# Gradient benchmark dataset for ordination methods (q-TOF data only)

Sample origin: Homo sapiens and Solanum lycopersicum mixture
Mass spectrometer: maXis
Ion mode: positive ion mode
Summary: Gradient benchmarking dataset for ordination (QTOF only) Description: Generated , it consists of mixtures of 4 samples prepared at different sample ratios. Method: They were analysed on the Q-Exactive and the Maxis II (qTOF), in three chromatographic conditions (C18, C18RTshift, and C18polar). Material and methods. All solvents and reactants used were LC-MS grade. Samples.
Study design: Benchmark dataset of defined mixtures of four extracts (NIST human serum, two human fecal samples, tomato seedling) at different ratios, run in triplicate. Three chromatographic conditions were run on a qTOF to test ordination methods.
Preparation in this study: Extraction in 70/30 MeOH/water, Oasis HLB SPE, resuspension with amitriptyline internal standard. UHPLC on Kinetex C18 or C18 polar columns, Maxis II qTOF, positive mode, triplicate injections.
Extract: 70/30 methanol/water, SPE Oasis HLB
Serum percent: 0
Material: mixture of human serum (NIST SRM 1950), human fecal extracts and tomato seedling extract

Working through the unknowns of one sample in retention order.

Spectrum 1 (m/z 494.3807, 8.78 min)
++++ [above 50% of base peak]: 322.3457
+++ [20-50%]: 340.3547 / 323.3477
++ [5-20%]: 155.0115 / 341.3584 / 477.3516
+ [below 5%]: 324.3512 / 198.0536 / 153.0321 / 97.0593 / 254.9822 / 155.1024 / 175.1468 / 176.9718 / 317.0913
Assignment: Tentative composition C29H52NO5+. Another ion of the same compound would help confirm this.

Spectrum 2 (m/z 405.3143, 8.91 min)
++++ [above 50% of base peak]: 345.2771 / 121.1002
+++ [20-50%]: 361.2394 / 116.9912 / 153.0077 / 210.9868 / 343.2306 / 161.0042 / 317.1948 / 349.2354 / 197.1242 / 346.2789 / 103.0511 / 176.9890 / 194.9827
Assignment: Tentative composition C27H42NaO+. Another ion of the same compound would help confirm this.

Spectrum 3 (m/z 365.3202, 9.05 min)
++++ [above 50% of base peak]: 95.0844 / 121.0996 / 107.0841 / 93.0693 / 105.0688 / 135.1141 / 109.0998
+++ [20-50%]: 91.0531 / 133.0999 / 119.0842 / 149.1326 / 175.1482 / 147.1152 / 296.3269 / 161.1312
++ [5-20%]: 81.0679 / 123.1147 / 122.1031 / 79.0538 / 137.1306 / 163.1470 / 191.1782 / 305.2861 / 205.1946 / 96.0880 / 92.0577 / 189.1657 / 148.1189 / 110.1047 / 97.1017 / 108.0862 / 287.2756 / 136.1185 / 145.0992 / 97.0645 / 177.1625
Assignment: Tentative composition C27H41+. Another ion of the same compound would help confirm this.

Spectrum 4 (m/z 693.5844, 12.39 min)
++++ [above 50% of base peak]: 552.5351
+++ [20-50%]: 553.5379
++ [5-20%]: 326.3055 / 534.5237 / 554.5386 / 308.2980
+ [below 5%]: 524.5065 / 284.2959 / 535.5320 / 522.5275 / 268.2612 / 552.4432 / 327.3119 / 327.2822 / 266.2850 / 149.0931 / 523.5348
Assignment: Reads as inorganic or metal-containing ion.

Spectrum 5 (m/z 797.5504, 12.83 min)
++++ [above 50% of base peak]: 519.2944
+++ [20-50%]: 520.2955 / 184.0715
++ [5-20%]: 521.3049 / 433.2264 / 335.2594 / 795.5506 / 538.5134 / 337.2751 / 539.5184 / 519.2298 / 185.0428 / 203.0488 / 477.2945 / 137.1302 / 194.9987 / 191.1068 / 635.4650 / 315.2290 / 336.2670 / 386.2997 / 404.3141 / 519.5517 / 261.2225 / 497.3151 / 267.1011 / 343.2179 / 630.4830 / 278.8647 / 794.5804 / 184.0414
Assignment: Tentative composition C41H79N2NaO9P+. The call may need more than this one scan.

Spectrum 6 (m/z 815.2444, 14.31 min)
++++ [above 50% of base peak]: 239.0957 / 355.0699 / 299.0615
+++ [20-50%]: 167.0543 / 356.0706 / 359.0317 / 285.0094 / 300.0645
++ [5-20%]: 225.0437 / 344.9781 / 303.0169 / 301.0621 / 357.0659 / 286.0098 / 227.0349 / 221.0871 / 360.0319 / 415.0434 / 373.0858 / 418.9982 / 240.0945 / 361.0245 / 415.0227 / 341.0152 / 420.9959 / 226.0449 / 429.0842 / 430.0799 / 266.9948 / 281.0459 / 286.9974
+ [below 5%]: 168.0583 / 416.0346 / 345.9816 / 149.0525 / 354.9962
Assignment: Reads as siloxane background ion.
